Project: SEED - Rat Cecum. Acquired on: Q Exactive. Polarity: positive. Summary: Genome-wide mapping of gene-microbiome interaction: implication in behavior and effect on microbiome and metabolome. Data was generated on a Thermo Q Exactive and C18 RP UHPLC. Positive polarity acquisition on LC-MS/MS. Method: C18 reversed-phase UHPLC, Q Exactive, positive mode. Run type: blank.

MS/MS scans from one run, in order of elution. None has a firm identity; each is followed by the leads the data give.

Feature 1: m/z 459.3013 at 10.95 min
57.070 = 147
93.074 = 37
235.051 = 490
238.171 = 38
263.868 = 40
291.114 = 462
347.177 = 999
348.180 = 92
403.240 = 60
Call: Ion C28H44O3P+, likely [M+H]+ of C28H43O3P; structure open. Likely class: Benzene and substituted derivatives. (p = 0.90).
Peak assignments: 57.070 = C4H9+; 235.051 = C12H12O3P+; 291.114 = C16H20O3P+; 347.177 = C20H28O3P+; 403.240 = C24H36O3P+
Candidates for C28H43O3P [M+H]+, with the chance of each: bis(2,4-ditert-butylphenyl) hydrogen phosphite, CC(C)(C)c1ccc(OP(O)Oc2ccc(C(C)(C)C)cc2C(C)(C)C)c(C(C)(C)C)c1 (30%); bis(3,5-ditert-butylphenyl) hydrogen phosphite, CC(C)(C)c1cc(OP(O)Oc2cc(C(C)(C)C)cc(C(C)(C)C)c2)cc(C(C)(C)C)c1 (3%); bis(3,4-ditert-butylphenyl) hydrogen phosphite, CC(C)(C)c1ccc(OP(O)Oc2ccc(C(C)(C)C)c(C(C)(C)C)c2)cc1C(C)(C)C (3%); none of these (64%)

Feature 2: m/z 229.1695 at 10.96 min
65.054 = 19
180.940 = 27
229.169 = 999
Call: Ion formula probably C15H21N2+. This ion alone may not settle the call.

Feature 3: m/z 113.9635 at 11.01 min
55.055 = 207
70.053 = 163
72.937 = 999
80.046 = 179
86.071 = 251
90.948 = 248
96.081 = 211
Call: Likely iron adduct ion: FeC2H4NO+. A better scan would help confirm this. (p = 0.95)

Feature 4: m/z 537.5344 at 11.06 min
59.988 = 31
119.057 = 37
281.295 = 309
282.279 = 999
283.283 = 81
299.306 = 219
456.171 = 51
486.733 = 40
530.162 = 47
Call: [M+H]+ of C34H68N2O2; a weak lead is N-[2-(hexadecanoylamino)ethyl]hexadecanamide, CCCCCCCCCCCCCCCC(=O)NCCNC(=O)CCCCCCCCCCCCCCC or something close to it. Likely class: Fatty Acyls. (p = 0.51).
Peak assignments: 281.295 = C18H37N2+; 282.279 = C18H36NO+; 299.306 = C18H39N2O+
Candidates for C34H68N2O2 [M+H]+, with the chance of each: N-[2-(hexadecanoylamino)ethyl]hexadecanamide, CCCCCCCCCCCCCCCC(=O)NCCNC(=O)CCCCCCCCCCCCCCC (39%); none of these (61%)

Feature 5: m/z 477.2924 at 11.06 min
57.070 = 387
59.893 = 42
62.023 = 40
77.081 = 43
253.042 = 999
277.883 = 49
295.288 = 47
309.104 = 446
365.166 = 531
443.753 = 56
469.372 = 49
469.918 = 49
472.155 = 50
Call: Ion formula probably C28H43FO3P+. (p = 0.62).
Peak assignments: 57.070 = C4H9+; 309.104 = C16H19FO3P+; 365.166 = C20H27FO3P+
Candidates for C28H42FO3P [M+H]+, with the chance of each: CC(C)(C)c1ccc(OP(=O)(F)Oc2ccc(C(C)(C)C)cc2C(C)(C)C)c(C(C)(C)C)c1 (31%); none of these (69%)

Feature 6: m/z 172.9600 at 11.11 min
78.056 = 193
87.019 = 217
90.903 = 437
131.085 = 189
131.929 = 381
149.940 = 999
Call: Reads as inorganic or metal-containing ion. A better scan would help confirm this. (p = 0.78)

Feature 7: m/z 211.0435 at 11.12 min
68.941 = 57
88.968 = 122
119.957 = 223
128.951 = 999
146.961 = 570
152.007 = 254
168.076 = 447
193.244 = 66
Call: Reads as inorganic or metal-containing ion. (p = 0.80)

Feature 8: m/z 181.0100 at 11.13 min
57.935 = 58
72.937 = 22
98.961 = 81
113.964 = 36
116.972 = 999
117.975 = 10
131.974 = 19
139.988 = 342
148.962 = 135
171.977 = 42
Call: Reads as inorganic or metal-containing ion. (p = 0.80)

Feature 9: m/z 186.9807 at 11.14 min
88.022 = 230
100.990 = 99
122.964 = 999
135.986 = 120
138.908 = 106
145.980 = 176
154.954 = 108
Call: Reads as inorganic or metal-containing ion. (p = 0.80)

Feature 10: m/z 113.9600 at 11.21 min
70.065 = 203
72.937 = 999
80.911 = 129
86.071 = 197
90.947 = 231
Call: Reads as inorganic or metal-containing ion. A better scan would help confirm this. (p = 0.78)

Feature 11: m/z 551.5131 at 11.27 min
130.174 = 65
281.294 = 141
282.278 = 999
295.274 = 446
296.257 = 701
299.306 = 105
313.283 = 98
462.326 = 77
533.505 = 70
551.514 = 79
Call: Ion formula probably C34H67N2O3+. (p = 0.84).
Peak assignments: 281.294 = C18H37N2+; 282.278 = C18H36NO+; 295.274 = C18H35N2O+; 299.306 = C18H39N2O+; 533.505 = C34H65N2O2+; 551.514 = C34H67N2O3+ (precursor)

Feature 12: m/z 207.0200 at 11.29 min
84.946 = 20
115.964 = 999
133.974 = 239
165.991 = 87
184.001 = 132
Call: Reads as inorganic or metal-containing ion. A better scan would help confirm this. (p = 0.78)

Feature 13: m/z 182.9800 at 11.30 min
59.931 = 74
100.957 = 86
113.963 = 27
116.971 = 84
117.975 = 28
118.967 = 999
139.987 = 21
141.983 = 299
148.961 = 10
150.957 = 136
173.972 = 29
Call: Reads as inorganic or metal-containing ion. (p = 0.80)

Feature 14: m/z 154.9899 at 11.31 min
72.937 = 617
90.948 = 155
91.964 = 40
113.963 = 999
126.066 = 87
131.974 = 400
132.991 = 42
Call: Reads as inorganic or metal-containing ion. (p = 0.80)

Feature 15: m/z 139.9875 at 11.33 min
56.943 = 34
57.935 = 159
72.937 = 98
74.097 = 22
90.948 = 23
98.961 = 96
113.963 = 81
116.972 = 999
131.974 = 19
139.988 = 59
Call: Reads as inorganic or metal-containing ion. A better scan would help confirm this. (p = 0.78)

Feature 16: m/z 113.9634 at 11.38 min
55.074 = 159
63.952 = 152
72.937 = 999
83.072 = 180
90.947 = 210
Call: Reads as inorganic or metal-containing ion. (p = 0.65)
